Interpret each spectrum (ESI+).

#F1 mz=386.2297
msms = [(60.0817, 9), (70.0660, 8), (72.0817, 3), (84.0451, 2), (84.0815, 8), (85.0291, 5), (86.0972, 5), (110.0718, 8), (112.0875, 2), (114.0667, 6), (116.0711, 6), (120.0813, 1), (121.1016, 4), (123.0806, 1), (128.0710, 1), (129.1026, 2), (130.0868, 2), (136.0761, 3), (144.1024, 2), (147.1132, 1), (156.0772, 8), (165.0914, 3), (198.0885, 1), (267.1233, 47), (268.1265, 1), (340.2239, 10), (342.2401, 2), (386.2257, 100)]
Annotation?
Formula candidates: C18H32N3O6+ (score 0.70, explains 100%). The first would be C18H31N3O6 as [M+H]+. Under C18H32N3O6+: peaks explained: 340.2239 C17H30N3O4+, 267.1233 C14H19O5+, 165.0914 C10H13O2+, 156.0772 C6H10N3O2+, 136.0761 C8H10NO+, 130.0868 C6H12NO2+, 121.1016 C9H13+, 116.0711 C5H10NO2+, 114.0667 C4H8N3O+, 110.0718 C5H8N3+, 86.0972 C5H12N+, 85.0291 C4H5O2+, 84.0815 C5H10N+, 72.0817 C4H10N+, 70.0660 C4H8N+, 60.0817 C3H10N+. RT 8.6 min.

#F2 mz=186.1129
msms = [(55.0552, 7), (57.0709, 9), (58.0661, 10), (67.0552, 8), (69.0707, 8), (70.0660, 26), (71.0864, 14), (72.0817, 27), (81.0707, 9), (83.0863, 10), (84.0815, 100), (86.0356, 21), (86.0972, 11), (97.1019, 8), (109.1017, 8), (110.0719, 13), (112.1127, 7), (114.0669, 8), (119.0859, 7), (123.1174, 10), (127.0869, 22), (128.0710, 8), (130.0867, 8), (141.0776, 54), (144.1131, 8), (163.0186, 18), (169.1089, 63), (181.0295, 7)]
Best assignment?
Ion formula probably C9H16NO3+. RT 8.9 min.

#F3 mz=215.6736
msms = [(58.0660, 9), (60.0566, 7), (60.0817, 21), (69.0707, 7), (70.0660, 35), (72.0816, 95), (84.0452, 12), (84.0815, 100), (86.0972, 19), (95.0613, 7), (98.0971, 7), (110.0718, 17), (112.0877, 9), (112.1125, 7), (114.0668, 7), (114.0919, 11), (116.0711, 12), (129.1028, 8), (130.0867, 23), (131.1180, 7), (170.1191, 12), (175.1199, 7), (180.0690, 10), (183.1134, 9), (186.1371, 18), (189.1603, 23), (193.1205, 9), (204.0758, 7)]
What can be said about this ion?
No annotation. RT 8.9 min.

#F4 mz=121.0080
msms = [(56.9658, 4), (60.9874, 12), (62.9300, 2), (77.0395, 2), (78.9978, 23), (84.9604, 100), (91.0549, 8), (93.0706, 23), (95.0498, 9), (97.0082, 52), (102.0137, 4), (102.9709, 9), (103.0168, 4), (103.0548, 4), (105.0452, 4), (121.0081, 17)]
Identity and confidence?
Likely calcium adduct ion: CaC4H5N2+. Confidence 0.91. RT 8.7 min.

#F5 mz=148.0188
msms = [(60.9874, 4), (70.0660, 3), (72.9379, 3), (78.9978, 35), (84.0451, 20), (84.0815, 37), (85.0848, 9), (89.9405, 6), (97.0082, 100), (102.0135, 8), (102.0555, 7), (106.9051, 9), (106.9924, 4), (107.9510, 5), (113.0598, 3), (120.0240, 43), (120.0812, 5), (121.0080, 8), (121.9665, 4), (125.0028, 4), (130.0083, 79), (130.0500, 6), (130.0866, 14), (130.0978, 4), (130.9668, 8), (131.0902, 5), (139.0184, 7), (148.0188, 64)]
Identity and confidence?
Losses from the precursor: H2O to 130.0083, CO to 120.0240. RT 8.7 min.

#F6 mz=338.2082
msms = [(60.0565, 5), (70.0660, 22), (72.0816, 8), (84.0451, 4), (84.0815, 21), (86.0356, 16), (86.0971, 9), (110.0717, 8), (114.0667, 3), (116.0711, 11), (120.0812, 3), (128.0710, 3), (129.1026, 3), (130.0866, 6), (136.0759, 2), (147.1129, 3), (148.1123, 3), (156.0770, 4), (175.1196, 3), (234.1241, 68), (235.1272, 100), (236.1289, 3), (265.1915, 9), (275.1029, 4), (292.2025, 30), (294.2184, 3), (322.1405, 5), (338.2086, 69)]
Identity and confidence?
Ion C17H28N3O4+, likely [M+H]+ of C17H27N3O4; structure open. Confidence 0.76. RT 8.8 min.
Peak assignments: 70.0660 C4H8N+ | 72.0816 C4H10N+ | 84.0451 C4H6NO+ | 84.0815 C5H10N+ | 86.0971 C5H12N+ | 110.0717 C5H8N3+ | 116.0711 C5H10NO2+ | 130.0866 C6H12NO2+ | 156.0770 C6H10N3O2+ (loss of C11H18O2) | 234.1241 C12H16N3O2+ (loss of C5H12O2) | 265.1915 C15H25N2O2+ (loss of C2H3NO2) | 292.2025 C16H26N3O2+ (loss of CH2O2) | 338.2086 precursor

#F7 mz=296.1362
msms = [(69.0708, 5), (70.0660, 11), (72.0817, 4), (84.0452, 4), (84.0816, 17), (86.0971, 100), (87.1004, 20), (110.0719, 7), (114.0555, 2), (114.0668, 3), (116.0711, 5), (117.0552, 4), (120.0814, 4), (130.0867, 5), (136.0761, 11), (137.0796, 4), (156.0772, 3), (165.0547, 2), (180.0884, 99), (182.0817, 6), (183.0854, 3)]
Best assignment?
Ion C12H18N5O4+, likely [M+H]+ of C12H17N5O4; structure open. Confidence 0.78. RT 8.5 min.
Peak assignments: 69.0708 C5H9+ | 70.0660 C4H8N+ | 84.0816 C5H10N+ | 86.0971 C5H12N+ | 110.0719 C5H8N3+ (loss of C7H10N2O4) | 116.0711 C5H10NO2+ (loss of C7H8N4O2) | 117.0552 C5H9O3+ (loss of C7H9N5O) | 130.0867 C6H12NO2+ (loss of C6H6N4O2) | 136.0761 C8H10NO+ (loss of C4H8N4O3) | 180.0884 C7H10N5O+ (loss of C5H8O3) | 182.0817 C9H12NO3+ (loss of C3H6N4O)

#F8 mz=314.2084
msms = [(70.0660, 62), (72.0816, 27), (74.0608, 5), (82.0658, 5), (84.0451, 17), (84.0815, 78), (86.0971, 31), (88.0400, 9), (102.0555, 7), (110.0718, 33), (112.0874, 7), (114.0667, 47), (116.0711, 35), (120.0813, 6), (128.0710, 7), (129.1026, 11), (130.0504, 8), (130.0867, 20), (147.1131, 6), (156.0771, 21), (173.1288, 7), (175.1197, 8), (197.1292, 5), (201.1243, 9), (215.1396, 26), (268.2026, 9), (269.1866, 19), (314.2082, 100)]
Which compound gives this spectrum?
Ion formula probably C15H28N3O4+. Confidence 0.74. RT 8.8 min.
Peak assignments: 70.0660 C4H8N+ | 72.0816 C4H10N+ | 74.0608 C3H8NO+ | 82.0658 C5H8N+ | 84.0451 C4H6NO+ | 84.0815 C5H10N+ | 86.0971 C5H12N+ | 88.0400 C3H6NO2+ | 102.0555 C4H8NO2+ | 110.0718 C5H8N3+ | 112.0874 C5H10N3+ | 114.0667 C4H8N3O+ | 116.0711 C5H10NO2+ (loss of C10H18N2O2) | 120.0813 C8H10N+ (loss of C7H18N2O4) | 128.0710 C6H10NO2+ (loss of C9H18N2O2) | 129.1026 C6H13N2O+ (loss of C9H15NO3) | 130.0504 C5H8NO3+ (loss of C10H20N2O) | 130.0867 C6H12NO2+ (loss of C9H16N2O2) | 147.1131 C6H15N2O2+ (loss of C9H13NO2) | 156.0771 C6H10N3O2+ (loss of C9H18O2) | 173.1288 C8H17N2O2+ (loss of C7H11NO2) | 197.1292 C10H17N2O2+ (loss of C5H11NO2) | 201.1243 C9H17N2O3+ (loss of C6H11NO) | 215.1396 C10H19N2O3+ (loss of C5H9NO) | 268.2026 C14H26N3O2+ (loss of CH2O2) | 269.1866 C14H25N2O3+ (loss of CH3NO) | 314.2082 precursor

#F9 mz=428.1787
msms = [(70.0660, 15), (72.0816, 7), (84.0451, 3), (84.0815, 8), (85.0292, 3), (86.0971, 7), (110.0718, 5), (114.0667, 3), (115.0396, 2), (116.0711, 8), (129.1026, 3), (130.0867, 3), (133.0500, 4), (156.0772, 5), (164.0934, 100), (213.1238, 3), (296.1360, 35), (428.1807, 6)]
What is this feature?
Formula candidates: C17H26N5O8+ (score 0.12, explains 100%). Losses from the precursor: C5H8O4 to 296.1360. Small ions: 156.0772 C6H10N3O2+, 116.0711 C5H10NO2+, 110.0718 C5H8N3+, 86.0971 C5H12N+, 84.0815 C5H10N+, 72.0816 C4H10N+, 70.0660 C4H8N+. RT 8.7 min.

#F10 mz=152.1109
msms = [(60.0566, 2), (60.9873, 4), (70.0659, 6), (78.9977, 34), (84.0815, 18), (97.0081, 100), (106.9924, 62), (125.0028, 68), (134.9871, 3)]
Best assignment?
No confident match or formula. RT 8.8 min.

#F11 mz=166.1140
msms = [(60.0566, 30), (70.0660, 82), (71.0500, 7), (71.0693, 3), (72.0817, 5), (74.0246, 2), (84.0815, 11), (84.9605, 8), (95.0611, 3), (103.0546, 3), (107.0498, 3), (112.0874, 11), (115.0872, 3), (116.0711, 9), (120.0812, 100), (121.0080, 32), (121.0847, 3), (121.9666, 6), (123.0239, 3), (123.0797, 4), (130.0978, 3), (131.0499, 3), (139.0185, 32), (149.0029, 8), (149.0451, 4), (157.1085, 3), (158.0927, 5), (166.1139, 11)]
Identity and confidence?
No annotation. RT 8.9 min.

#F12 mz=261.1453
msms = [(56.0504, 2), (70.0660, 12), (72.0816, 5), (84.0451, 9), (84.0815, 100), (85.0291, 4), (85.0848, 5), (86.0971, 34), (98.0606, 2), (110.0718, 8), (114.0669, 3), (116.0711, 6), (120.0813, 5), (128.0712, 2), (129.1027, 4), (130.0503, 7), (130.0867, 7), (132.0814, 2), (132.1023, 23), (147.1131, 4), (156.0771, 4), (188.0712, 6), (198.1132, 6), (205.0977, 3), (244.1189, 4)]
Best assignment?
[M+H]+ of C11H20N2O5; a weak lead is gamma-Glutamylleucine, CC(C)CC(NC(=O)CCC(N)C(=O)O)C(=O)O or something close to it. Likely class: Carboxylic acids and derivatives. Confidence 0.56. RT 8.6 min.
Peak assignments: 70.0660 C4H8N+ (loss of C7H13NO5) | 72.0816 C4H10N+ (loss of C7H11NO5) | 84.0451 C4H6NO+ (loss of C7H15NO4) | 84.0815 C5H10N+ (loss of C6H11NO5) | 85.0291 C4H5O2+ (loss of C7H16N2O3) | 86.0971 C5H12N+ (loss of C6H9NO5) | 116.0711 C5H10NO2+ (loss of C6H11NO3) | 120.0813 C8H10N+ (loss of C3H11NO5) | 129.1027 C6H13N2O+ (loss of C5H8O4) | 130.0503 C5H8NO3+ (loss of C6H13NO2) | 130.0867 C6H12NO2+ (loss of C5H9NO3) | 132.1023 C6H14NO2+ (loss of C5H7NO3) | 198.1132 C10H16NO3+ (loss of CH5NO2) | 244.1189 C11H18NO5+ (loss of NH3)
Chance of each structure for C11H20N2O5 [M+H]+: gamma-Glutamylleucine, CC(C)CC(NC(=O)CCC(N)C(=O)O)C(=O)O, p=8% | gamma-Glu-Ile, CCC(C)C(NC(=O)CCC(N)C(=O)O)C(=O)O, p=8% | none of these, p=84%

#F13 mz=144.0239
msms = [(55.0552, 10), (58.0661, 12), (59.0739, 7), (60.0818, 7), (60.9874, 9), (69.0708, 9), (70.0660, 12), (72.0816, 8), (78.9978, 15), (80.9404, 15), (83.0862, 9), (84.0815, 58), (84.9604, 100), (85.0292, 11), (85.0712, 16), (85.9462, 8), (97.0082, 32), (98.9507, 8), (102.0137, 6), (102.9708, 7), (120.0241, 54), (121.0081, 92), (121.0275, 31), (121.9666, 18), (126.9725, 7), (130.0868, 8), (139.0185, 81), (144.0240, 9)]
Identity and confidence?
Small ions: 85.0292 C4H5O2+, 55.0552 C4H7+. RT 8.9 min.

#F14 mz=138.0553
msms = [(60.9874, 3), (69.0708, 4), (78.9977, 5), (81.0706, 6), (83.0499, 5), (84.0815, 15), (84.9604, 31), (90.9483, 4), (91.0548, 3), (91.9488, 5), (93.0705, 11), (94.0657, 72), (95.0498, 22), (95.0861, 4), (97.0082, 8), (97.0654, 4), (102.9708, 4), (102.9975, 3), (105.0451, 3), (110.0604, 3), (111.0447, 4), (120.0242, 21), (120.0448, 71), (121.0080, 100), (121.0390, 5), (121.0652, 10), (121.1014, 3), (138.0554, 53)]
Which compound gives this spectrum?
Ion formula C7H8NO2+; adduct and structure open. RT 8.8 min.

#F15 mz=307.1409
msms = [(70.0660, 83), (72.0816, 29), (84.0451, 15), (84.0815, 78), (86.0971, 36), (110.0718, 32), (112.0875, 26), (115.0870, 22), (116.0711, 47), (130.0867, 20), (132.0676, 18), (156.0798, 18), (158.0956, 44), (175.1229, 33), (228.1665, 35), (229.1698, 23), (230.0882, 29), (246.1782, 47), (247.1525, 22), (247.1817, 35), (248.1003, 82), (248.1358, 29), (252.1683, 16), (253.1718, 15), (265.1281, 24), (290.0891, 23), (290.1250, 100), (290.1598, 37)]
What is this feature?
Small ions: 130.0867 C6H12NO2+, 116.0711 C5H10NO2+, 115.0870 C5H11N2O+, 112.0875 C5H10N3+, 110.0718 C5H8N3+, 86.0971 C5H12N+, 84.0815 C5H10N+, 84.0451 C4H6NO+, 72.0816 C4H10N+, 70.0660 C4H8N+. RT 8.9 min.

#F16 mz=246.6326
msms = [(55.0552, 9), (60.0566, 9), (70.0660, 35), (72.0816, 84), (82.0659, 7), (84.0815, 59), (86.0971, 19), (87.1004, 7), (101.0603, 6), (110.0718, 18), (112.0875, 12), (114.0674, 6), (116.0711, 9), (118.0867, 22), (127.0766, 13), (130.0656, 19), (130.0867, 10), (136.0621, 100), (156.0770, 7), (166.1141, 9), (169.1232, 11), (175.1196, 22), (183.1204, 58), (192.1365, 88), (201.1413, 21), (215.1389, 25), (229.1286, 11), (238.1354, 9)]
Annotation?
Not annotated. RT 8.8 min.

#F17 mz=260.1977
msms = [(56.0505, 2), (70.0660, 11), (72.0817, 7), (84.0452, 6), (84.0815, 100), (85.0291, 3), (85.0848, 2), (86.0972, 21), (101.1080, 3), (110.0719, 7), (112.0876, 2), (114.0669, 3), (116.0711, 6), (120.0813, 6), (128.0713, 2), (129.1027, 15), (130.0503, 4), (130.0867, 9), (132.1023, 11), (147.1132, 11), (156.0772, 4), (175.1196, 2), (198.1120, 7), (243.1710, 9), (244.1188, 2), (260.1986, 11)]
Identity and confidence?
[M+H]+ of C12H25N3O3; a weak lead is H-Lys-Leu-OH, CC(C)CC(NC(=O)C(N)CCCCN)C(=O)O or something close to it. Likely class: Carboxylic acids and derivatives. Confidence 0.54. RT 8.6 min.
Peak assignments: 70.0660 C4H8N+ (loss of C8H18N2O3) | 72.0817 C4H10N+ (loss of C8H16N2O3) | 84.0452 C4H6NO+ (loss of C8H20N2O2) | 84.0815 C5H10N+ (loss of C7H16N2O3) | 86.0972 C5H12N+ (loss of C7H14N2O3) | 110.0719 C5H8N3+ (loss of C7H18O3) | 116.0711 C5H10NO2+ (loss of C7H16N2O) | 120.0813 C8H10N+ (loss of C4H16N2O3) | 129.1027 C6H13N2O+ (loss of C6H13NO2) | 130.0867 C6H12NO2+ (loss of C6H14N2O) | 132.1023 C6H14NO2+ (loss of C6H12N2O) | 147.1132 C6H15N2O2+ (loss of C6H11NO) | 243.1710 C12H23N2O3+ (loss of NH3) | 260.1986 precursor
Chance of each structure for C12H25N3O3 [M+H]+: H-Lys-Leu-OH, CC(C)CC(NC(=O)C(N)CCCCN)C(=O)O, p=54% | Lysyl-Isoleucine, CCC(C)C(NC(=O)C(N)CCCCN)C(=O)O, p=4% | none of these, p=42%

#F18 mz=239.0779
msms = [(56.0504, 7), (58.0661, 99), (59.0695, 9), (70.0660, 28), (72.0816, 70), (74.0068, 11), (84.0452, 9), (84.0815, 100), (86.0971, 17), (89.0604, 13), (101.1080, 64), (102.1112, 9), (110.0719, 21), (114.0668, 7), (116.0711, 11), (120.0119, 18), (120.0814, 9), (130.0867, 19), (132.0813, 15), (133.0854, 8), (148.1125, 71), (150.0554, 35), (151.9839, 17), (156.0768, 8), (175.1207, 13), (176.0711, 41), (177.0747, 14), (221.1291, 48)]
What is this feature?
Small ions: 156.0768 C6H10N3O2+, 132.0813 C9H10N+, 130.0867 C6H12NO2+, 120.0814 C8H10N+, 116.0711 C5H10NO2+, 114.0668 C4H8N3O+, 110.0719 C5H8N3+, 101.1080 C5H13N2+, 89.0604 C4H9O2+, 86.0971 C5H12N+, 84.0815 C5H10N+, 84.0452 C4H6NO+, 70.0660 C4H8N+, 58.0661 C3H8N+, 56.0504 C3H6N+. RT 8.7 min.

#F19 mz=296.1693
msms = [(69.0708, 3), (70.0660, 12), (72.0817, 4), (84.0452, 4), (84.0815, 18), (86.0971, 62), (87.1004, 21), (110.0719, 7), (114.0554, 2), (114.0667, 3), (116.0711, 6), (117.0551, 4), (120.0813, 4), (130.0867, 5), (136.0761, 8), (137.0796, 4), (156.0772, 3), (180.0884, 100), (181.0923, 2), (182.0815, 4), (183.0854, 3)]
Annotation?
Ion formula C15H23N2O4+; adduct and structure open. What was isolated is the M+1 isotope of that ion. RT 8.5 min.

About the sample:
Species: Mus musculus
MS platform: Q-Exactive
Study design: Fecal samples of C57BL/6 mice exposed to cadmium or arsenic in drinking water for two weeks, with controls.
Strain: C57BL/6
Medium: drinking water
Time: 2 weeks exposure
Material: feces
Method: nanoLC Q-Exactive positive DDA
Study: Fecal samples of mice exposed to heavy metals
